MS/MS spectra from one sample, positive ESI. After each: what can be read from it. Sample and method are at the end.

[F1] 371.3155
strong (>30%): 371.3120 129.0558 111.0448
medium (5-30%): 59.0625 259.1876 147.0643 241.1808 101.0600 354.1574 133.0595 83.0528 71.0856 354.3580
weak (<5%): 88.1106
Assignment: By mass alone: 129.0558 C6H9O3+, 111.0448 C6H7O2+, 71.0856 C5H11+. Observed at 4.2 min.

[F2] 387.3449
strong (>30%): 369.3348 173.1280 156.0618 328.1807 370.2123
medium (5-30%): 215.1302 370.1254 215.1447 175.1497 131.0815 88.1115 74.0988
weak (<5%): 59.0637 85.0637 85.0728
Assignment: Losses from the precursor: H2O to 369.3348. By mass alone: 131.0815 C5H11N2O2+, 88.1115 C5H14N+. Observed at 4.0 min.

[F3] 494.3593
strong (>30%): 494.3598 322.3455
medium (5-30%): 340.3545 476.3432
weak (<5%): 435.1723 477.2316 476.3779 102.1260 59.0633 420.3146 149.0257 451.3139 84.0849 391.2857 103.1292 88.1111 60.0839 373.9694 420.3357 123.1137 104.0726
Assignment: Probably LPE O-20:1, C25H52NO6P, as [M+H]+. This scan alone may not settle the call. Observed at 3.9 min.
Peak assignments: 322.3455 C22H44N+ (loss of C3H9O6P); 494.3598 C25H53NO6P+ (precursor)

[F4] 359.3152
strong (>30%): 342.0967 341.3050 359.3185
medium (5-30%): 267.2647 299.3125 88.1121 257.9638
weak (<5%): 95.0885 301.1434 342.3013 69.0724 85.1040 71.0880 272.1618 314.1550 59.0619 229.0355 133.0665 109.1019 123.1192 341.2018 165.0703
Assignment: The ion is C21H43O4+. This scan alone may not settle the call. Observed at 3.7 min.

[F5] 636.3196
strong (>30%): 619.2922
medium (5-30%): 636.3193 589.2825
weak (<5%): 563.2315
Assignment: Tentative formulas, best first: C33H50NO9S+ 0.27; C36H46NO9+ 0.08. Losses from the precursor: NH3 to 619.2922. Observed at 4.2 min.

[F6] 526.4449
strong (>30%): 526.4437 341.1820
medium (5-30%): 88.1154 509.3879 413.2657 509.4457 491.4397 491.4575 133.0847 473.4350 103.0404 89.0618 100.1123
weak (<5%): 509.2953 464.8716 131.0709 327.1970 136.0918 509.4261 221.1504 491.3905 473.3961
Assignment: By mass alone: 131.0709 C6H11O3+, 100.1123 C6H14N+. Observed at 4.0 min.

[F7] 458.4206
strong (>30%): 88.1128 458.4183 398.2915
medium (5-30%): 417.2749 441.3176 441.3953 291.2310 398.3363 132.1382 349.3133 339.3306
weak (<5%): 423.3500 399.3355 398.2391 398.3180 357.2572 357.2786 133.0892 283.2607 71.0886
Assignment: Losses from the precursor: NH3 to 441.3953. By mass alone: 132.1382 C7H18NO+, 88.1128 C5H14N+. Observed at 4.2 min.

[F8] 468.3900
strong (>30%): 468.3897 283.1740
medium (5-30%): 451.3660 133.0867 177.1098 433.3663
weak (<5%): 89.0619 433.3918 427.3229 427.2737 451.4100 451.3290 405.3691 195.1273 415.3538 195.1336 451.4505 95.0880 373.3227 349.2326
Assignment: Ion formula probably C24H54NO7+. This spectrum alone may not be enough to confirm it. Observed at 3.4 min.
Peak assignments: 283.1740 C12H27O7+ (loss of C12H27N); 451.3660 C24H51O7+ (loss of NH3); 468.3897 C24H54NO7+ (precursor)
Structure candidates for C24H50O7 [M+NH4]+, most likely first: CCCCCCCCCCOCC(C)OCC(C)OCCOCCOCCOCCO (in silico), p=0.11; other, p=0.89

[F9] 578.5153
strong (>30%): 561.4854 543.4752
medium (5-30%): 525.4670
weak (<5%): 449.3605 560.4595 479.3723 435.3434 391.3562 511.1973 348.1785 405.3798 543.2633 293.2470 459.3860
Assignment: Ion C36H68NO4+, likely [M+NH4]+ of C36H64O4; structure open. Likely class: Fatty Acyls. Observed at 4.1 min.
Peak assignments: 449.3605 C28H49O4+ (loss of C8H19N); 525.4670 C36H61O2+ (loss of 2 H2O + NH3); 543.4752 C36H63O3+ (loss of H2O + NH3); 561.4854 C36H65O4+ (loss of NH3)
Structure candidates for C36H64O4 [M+NH4]+, most likely first: CCCCCCC1C=CC(CCCCCCCC(=O)O)C(C=CCCCCCCCC(=O)O)C1CCCCCC, p=0.30; CCCCCC=CCC1C(CCCCCC)C=CC(CCCCCCCC(=O)O)C1CCCCCCCC(=O)O, p=0.13; CCCCCC1C=CC(CCCCCCCCC(=O)O)C(C=CCCCCCCCCC(=O)O)C1CCCCC, p=0.09; other, p=0.48

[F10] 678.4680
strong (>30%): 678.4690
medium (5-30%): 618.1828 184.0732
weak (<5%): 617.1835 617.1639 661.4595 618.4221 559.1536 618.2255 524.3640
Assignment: Ion formula probably C35H69NO9P+. Observed at 3.2 min.

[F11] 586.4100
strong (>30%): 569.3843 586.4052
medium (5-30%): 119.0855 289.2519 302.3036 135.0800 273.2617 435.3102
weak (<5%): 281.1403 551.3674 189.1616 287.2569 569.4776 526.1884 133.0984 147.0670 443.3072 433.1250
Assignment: Losses from the precursor: NH3 to 569.3843. By mass alone: 119.0855 C9H11+. Observed at 3.2 min.

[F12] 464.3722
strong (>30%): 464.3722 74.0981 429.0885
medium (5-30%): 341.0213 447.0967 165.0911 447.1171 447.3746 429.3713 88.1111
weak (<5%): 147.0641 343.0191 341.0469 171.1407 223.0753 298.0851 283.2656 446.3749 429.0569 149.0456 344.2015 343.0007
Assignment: Reads as siloxane background ion. Observed at 3.5 min.

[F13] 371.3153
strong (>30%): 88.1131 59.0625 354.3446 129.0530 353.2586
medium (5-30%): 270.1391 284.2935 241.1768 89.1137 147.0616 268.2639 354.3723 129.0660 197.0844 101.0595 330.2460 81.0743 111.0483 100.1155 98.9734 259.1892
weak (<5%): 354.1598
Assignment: Ion formula probably C22H43O4+. This spectrum alone may not be enough to confirm it. Observed at 3.4 min.

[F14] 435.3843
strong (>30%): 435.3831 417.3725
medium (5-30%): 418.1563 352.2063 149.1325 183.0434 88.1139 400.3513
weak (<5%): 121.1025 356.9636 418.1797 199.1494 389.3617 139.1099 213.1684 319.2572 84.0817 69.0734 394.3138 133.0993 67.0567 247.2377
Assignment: Ion formula probably C28H51O3+. Observed at 3.9 min.
Peak assignments: 149.1325 C11H17+; 199.1494 C15H19+; 417.3725 C28H49O2+ (loss of H2O); 435.3831 C28H51O3+ (precursor)
Structure candidates for C28H50O3 [M+H]+, most likely first: CCCCCC=CCC=CCCCCCCCC(O)CC1OC(=O)C1CCCCCC, p=0.07; C=CC(C)(O)CCC=C(C)COC(=O)CCCCCCCC=CCCCCCCCC, p=0.04; 2-[1-[1-(oxiran-2-yl)dodec-2-enoxy]dodec-2-enyl]oxirane, CCCCCCCCCC=CC(OC(C=CCCCCCCCCC)C1CO1)C1CO1, p=0.04; other, p=0.85

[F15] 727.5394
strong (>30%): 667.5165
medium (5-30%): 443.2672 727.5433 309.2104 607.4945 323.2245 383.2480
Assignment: Tentative formulas, best first: C40H76N2O7P+ 0.20; C38H81O8P2+ 0.19. Losses from the precursor: C2H4O2 to 667.5165. Observed at 3.2 min.

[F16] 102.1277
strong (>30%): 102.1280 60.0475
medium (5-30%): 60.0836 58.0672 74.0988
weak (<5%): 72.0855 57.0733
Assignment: Ion formula probably C6H16N+. Observed at 3.4 min.

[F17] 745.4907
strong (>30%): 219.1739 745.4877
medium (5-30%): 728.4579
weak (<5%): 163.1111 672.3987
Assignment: [M+NH4]+ of C44H61N3O6; best candidate, uncertain: CC(C)(C)c1cc(Cn2c(=O)n(Cc3cc(C(C)(C)C)c(O)c(C(C)(C)C)c3)c(=O)n(Cc3cc(C(C)(C)C)c(O)c(C(C)(C)C)c3)c2=O)ccc1O. Likely class: Benzene and substituted derivatives. Observed at 4.2 min.
Peak assignments: 163.1111 C11H15O+; 219.1739 C15H23O+; 745.4877 C44H65N4O6+ (precursor)
Structure candidates for C44H61N3O6 [M+NH4]+, most likely first: CC(C)(C)c1cc(Cn2c(=O)n(Cc3cc(C(C)(C)C)c(O)c(C(C)(C)C)c3)c(=O)n(Cc3cc(C(C)(C)C)c(O)c(C(C)(C)C)c3)c2=O)ccc1O, p=0.67; other, p=0.33

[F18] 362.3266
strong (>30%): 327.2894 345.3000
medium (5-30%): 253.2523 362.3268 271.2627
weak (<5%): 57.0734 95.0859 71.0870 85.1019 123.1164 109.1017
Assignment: Probably MG 17:0, C20H40O4, as [M+NH4]+. Observed at 3.1 min.
Peak assignments: 95.0859 C7H11+; 253.2523 C17H33O+ (loss of C3H11NO3); 271.2627 C17H35O2+ (loss of C3H9NO2); 327.2894 C20H39O3+ (loss of H2O + NH3); 345.3000 C20H41O4+ (loss of NH3); 362.3268 C20H44NO4+ (precursor)

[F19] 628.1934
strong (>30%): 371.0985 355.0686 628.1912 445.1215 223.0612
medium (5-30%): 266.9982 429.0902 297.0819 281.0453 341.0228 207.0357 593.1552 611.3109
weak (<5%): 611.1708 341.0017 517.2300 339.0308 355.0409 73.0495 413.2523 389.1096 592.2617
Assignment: Reads as siloxane background ion. Observed at 3.9 min.

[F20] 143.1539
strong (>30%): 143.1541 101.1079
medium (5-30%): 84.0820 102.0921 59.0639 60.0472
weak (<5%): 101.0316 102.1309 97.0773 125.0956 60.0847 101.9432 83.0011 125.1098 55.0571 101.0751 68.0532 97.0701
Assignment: Ion formula probably C8H19N2+. This ion alone may not settle the call. Observed at 3.7 min.

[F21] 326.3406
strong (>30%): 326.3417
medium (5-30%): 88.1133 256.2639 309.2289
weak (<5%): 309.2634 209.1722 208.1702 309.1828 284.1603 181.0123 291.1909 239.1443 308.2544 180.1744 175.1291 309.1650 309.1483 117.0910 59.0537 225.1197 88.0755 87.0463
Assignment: Ion formula probably C21H44NO+. Observed at 4.1 min.

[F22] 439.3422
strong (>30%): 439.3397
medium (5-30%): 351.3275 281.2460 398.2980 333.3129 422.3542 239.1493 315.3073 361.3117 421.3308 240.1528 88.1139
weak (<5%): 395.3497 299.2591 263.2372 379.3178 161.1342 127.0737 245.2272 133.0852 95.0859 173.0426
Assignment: Ion formula probably C26H47O5+. Observed at 4.0 min.

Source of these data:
Organism or sample type: Homo sapiens
Material: postmortem serum
Clinical group: control (non-SIDS death)
Method: positive mode
Project: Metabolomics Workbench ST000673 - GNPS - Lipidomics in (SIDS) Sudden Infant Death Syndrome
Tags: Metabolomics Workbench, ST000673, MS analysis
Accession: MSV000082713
